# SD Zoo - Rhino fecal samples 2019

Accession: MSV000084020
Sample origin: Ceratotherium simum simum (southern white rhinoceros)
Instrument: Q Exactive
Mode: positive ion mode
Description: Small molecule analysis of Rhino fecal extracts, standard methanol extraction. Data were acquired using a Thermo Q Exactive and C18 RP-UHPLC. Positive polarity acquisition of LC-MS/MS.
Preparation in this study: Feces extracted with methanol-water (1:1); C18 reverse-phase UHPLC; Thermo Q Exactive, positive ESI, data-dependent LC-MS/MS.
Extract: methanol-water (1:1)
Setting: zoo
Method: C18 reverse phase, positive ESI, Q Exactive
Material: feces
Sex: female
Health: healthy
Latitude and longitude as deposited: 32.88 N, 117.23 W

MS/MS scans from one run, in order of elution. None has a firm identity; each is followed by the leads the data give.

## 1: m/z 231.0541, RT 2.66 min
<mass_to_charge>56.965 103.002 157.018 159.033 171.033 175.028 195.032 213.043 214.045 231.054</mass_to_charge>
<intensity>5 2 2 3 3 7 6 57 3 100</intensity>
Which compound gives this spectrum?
Reads as metal adduct ion. Confidence 0.95.

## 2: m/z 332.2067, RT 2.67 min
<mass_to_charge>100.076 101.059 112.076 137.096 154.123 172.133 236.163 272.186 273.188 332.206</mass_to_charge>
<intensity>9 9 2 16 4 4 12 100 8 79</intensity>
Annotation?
C16H30NO6+; most likely C16H29NO6 as [M+H]+. No structure assigned. Confidence 0.79.
Fragment ions: m/z 100.076 C5H10NO+; m/z 101.059 C5H9O2+; m/z 137.096 C9H13O+; m/z 172.133 C9H18NO2+; m/z 272.186 C14H26NO4+ (C2H4O2 lost); m/z 332.206 C16H30NO6+ (precursor)

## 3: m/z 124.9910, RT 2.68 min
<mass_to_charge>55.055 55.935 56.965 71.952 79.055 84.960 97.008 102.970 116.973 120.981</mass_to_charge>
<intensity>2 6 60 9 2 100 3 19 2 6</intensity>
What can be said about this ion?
Reads as inorganic or metal-containing ion. Confidence 0.80.

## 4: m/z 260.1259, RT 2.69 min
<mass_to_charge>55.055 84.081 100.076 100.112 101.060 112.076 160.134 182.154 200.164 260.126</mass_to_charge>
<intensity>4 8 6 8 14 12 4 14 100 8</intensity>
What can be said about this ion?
By mass alone: 112.076 C6H10NO+, 101.060 C5H9O2+, 100.112 C6H14N+, 100.076 C5H10NO+, 84.081 C5H10N+.

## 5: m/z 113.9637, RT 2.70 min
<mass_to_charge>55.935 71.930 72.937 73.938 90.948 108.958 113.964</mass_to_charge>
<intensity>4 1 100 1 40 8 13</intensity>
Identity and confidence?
Probably not a sample metabolite as such: iron adduct ion, FeC2H4NO+. Confidence 0.97.

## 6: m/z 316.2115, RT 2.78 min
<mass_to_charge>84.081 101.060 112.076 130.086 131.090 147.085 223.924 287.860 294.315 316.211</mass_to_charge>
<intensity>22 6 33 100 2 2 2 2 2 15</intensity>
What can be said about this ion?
C16H30NO5+; most likely C16H29NO5 as [M+H]+. No structure assigned. Confidence 0.73.
Fragment ions: m/z 84.081 C5H10N+; m/z 101.060 C5H9O2+; m/z 112.076 C6H10NO+; m/z 130.086 C6H12NO2+; m/z 316.211 C16H30NO5+ (precursor)

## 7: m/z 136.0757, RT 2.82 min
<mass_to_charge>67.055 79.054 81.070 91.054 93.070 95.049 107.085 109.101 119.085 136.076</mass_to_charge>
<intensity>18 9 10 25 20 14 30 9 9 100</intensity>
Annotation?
Ion formula C8H10NO+; adduct and structure open. Confidence 1.00.
Fragment ions: m/z 67.055 C5H7+ (C3H3NO lost); m/z 79.054 C6H7+ (C2H3NO lost); m/z 81.070 C6H9+ (C2HNO lost); m/z 91.054 C7H7+ (CH3NO lost); m/z 93.070 C7H9+ (HNCO lost); m/z 95.049 C6H7O+ (C2H3N lost); m/z 136.076 C8H10NO+ (precursor)

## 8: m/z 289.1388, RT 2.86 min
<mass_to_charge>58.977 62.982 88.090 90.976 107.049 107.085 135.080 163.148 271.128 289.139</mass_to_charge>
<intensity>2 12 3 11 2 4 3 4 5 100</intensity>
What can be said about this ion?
Precursor loses H2O to 271.128. By mass alone: 163.148 C12H19+.

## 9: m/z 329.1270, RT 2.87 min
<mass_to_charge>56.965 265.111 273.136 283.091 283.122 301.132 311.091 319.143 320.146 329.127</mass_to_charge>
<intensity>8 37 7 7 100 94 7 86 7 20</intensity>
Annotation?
Precursor loses CO to 301.132, CH2O2 to 283.122, CH2O2 + H2O to 265.111.

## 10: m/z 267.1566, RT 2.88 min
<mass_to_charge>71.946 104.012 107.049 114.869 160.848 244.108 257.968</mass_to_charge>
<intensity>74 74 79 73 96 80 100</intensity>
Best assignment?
Ion formula C13H24NaO4+; adduct and structure open. Another ion of the same compound would help confirm this. Much of the strong signal is not assigned to this ion.

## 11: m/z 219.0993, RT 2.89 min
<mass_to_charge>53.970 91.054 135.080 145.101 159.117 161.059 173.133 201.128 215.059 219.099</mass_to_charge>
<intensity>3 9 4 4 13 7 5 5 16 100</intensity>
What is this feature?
Ion formula C11H16NaO3+; adduct and structure open. Another ion of the same compound would help confirm this.

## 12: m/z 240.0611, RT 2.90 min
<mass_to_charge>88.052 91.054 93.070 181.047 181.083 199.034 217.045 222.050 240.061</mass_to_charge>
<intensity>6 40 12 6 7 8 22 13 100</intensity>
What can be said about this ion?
Precursor loses H2O to 222.050. By mass alone: 93.070 C7H9+, 91.054 C7H7+.

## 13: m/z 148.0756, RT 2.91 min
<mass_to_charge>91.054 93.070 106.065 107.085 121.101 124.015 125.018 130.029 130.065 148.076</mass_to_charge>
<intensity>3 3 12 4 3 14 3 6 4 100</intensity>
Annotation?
Ion formula C9H10NO+; adduct and structure open.

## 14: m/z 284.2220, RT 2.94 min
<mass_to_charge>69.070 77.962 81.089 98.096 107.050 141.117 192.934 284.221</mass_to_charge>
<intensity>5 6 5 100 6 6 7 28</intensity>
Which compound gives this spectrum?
Best ion formula, uncertain: C16H30NO3+. Confidence 0.81.
Fragment ions: m/z 69.070 C5H9+; m/z 98.096 C6H12N+; m/z 107.050 C7H7O+; m/z 284.221 C16H30NO3+ (precursor)
Structure candidates for C16H29NO3 [M+H]+, most likely first: C=C(C)C(O)(CCCCC)C(=O)OC1(C)CCNCC1, p=0.10; something else, p=0.90

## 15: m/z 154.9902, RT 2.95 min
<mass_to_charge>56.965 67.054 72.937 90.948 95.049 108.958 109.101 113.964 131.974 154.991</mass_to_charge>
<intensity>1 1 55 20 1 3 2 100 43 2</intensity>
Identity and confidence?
Reads as inorganic or metal-containing ion. Confidence 0.80.

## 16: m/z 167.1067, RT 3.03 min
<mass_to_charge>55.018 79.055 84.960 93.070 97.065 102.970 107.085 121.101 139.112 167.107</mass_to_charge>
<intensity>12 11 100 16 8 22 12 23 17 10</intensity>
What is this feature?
Ion formula C10H15O2+; adduct and structure open. Much of the strong signal is not assigned to this ion.

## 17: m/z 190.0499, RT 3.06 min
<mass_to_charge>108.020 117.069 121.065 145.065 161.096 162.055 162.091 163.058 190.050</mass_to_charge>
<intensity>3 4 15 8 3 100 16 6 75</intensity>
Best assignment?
[M+H]+ of C10H7NO3; best candidate, uncertain: Kynurenic acid, O=C(O)c1cc(=O)c2ccccc2[nH]1. Likely class: Quinolines and derivatives. Confidence 0.53.
Fragment ions: m/z 162.055 C9H8NO2+ (CO lost); m/z 190.050 C10H8NO3+ (precursor)
Structure candidates for C10H7NO3 [M+H]+, most likely first: Kynurenic acid, O=C(O)c1cc(=O)c2ccccc2[nH]1, p=0.53; 8-hydroxy-2-quinolinecarboxylic acid, O=C(O)c1ccc2cccc(O)c2n1, p=0.07; something else, p=0.40

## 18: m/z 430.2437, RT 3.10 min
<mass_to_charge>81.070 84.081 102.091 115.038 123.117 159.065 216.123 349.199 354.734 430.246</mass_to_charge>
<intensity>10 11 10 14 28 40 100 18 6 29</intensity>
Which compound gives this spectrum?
[M+H]+ of C21H35NO8, probably COC(=O)CCC(=O)OCCN1C(C)(C)CC(OC(=O)CCC(=O)OC)CC1(C)C. Likely class: Carboxylic acids and derivatives. Confidence 0.76.
Fragment ions: m/z 81.070 C6H9+; m/z 84.081 C5H10N+ tetrahydropyridinium (piperidine type); m/z 102.091 C5H12NO+; m/z 115.038 C5H7O3+ (*C(=O)CCC(=O)OC); m/z 123.117 C9H15+; m/z 159.065 C7H11O4+ (*CCOC(=O)CCC(=O)OC); m/z 216.123 C10H18NO4+; m/z 430.246 C21H36NO8+ (precursor)
Structure candidates for C21H35NO8 [M+H]+, most likely first: COC(=O)CCC(=O)OCCN1C(C)(C)CC(OC(=O)CCC(=O)OC)CC1(C)C, p=0.76; something else, p=0.24

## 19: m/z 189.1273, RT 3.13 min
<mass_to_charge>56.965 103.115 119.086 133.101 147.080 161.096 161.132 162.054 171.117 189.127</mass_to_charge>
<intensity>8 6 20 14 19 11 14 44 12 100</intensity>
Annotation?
Ion formula C13H17O+; adduct and structure open. Confidence 0.98.
Fragment ions: m/z 119.086 C9H11+ (C4H6O lost); m/z 133.101 C10H13+ (C3H4O lost); m/z 147.080 C10H11O+ (C3H6 lost); m/z 161.096 C11H13O+ (C2H4 lost); m/z 161.132 C12H17+ (CO lost); m/z 171.117 C13H15+ (H2O lost); m/z 189.127 C13H17O+ (precursor)

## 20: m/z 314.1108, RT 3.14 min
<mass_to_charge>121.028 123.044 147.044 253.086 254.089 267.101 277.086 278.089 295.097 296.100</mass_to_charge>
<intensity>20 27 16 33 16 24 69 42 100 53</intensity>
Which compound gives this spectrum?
Best ion formula, uncertain: C18H17O5+. The selected precursor is its M+1 isotope peak. Confidence 0.50.

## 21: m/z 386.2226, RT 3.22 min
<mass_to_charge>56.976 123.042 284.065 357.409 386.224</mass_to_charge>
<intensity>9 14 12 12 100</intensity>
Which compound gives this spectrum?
Best ion formula, uncertain: C25H28N3O+. This scan alone may not settle the call.

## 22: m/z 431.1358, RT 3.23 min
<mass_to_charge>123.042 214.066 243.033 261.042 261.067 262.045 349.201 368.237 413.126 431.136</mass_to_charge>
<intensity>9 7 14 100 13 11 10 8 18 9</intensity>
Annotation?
Candidate ion formulas, none certain: C18H24N4NaO5S+ (67% of fragment height). Precursor loses H2O to 413.126.

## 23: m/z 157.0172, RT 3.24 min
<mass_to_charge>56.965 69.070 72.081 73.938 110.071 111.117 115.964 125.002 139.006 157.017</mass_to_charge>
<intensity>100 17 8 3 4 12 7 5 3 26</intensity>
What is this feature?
Reads as inorganic or metal-containing ion. Confidence 0.80.

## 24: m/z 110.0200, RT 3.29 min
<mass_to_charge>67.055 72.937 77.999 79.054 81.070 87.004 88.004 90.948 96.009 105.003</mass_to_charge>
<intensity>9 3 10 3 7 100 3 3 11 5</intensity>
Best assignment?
Probably not a sample metabolite as such: magnesium adduct ion, MgC2H4N3O+. This scan alone may not settle the call. Confidence 0.90.

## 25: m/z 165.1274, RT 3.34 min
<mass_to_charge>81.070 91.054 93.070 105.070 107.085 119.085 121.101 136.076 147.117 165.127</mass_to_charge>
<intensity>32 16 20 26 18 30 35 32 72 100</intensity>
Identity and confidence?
C11H17O+; most likely C11H16O as [M+H]+. No structure assigned. Likely class: Organooxygen compounds. Confidence 0.80.
Fragment ions: m/z 81.070 C6H9+ (C5H8O lost); m/z 91.054 C7H7+ (C4H10O lost); m/z 93.070 C7H9+ (C4H8O lost); m/z 105.070 C8H9+ (C3H8O lost); m/z 107.085 C8H11+ (C3H6O lost); m/z 119.085 C9H11+ (C2H6O lost); m/z 121.101 C9H13+ (C2H4O lost); m/z 147.117 C11H15+ (H2O lost); m/z 165.127 C11H17O+ (precursor)
Structure candidates for C11H16O [M+H]+, most likely first: bicyclo[5.3.1]undec-7-en-2-one, O=C1CCCCC2=CCCC1C2, p=0.10; something else, p=0.90

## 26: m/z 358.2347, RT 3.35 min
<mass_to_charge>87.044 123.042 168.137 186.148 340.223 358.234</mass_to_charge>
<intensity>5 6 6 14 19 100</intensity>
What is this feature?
Best ion formula, uncertain: C17H32N3O5+. This scan alone may not settle the call. Confidence 0.77.
Fragment ions: m/z 87.044 C4H7O2+; m/z 123.042 C5H5N3O+•; m/z 186.148 C10H20NO2+; m/z 340.223 C17H30N3O4+ (H2O lost); m/z 358.234 C17H32N3O5+ (precursor)

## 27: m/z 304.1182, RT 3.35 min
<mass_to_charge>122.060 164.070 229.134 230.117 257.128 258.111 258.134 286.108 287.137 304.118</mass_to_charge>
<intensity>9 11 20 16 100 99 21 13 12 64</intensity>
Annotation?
Precursor loses H2O to 286.108, C2H2O3 to 230.117. By mass alone: 122.060 C7H8NO+.

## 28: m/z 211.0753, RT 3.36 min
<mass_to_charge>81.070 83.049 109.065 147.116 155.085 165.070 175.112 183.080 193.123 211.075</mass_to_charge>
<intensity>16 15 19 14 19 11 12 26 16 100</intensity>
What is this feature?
Best ion formula, uncertain: C14H11O2+.

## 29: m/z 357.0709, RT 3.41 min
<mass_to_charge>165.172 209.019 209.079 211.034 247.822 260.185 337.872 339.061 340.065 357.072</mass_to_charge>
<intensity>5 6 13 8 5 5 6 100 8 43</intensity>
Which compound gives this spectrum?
Candidate ion formulas, none certain: C13H19NaO8P+ (61% of fragment height). Precursor loses H2O to 339.061.

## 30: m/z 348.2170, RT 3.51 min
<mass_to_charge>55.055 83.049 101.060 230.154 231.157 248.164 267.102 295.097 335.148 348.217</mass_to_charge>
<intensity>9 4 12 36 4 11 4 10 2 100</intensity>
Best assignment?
Best ion formula, uncertain: C20H30NO4+. Confidence 0.89.
Fragment ions: m/z 55.055 C4H7+; m/z 83.049 C5H7O+; m/z 101.060 C5H9O2+; m/z 230.154 C15H20NO+; m/z 248.164 C15H22NO2+; m/z 348.217 C20H30NO4+ (precursor)
Structure candidates for C20H30NO4 [M]+, most likely first: O=C(O)CCCCCCCC=Cc1cccc[n+]1CCCCC(=O)O (in silico), p=0.13; O=C(O)CCCCCCCC=Cc1ccc[n+](CCCCC(=O)O)c1 (in silico), p=0.04; something else, p=0.83

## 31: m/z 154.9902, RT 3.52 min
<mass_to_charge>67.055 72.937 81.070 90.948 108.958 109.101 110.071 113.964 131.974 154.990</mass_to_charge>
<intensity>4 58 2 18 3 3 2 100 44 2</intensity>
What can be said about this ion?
Reads as inorganic or metal-containing ion. Confidence 0.80.

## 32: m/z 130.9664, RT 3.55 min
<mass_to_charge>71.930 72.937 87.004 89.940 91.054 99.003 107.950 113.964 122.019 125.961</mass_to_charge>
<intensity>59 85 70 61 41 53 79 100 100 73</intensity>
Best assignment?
Probably not a sample metabolite as such: iron adduct ion, FeC2H5NO2+. Confidence 0.97.

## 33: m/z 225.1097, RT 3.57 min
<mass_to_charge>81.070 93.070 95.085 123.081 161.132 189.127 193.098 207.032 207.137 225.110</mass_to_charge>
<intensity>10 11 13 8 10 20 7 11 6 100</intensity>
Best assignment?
Best ion formula, uncertain: C10H18NaO4+. This scan alone may not settle the call.

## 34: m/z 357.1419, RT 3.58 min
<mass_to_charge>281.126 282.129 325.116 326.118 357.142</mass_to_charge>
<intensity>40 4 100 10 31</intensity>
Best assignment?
C17H22N2NaO5+; most likely C17H22N2O5 as [M+Na]+. No structure assigned. Likely class: Carboxylic acids and derivatives. Confidence 0.80.
Fragment ions: m/z 281.126 C15H18N2NaO2+ (C2H4O3 lost); m/z 325.116 C16H18N2NaO4+ (CH4O lost); m/z 357.142 C17H22N2NaO5+ (precursor)
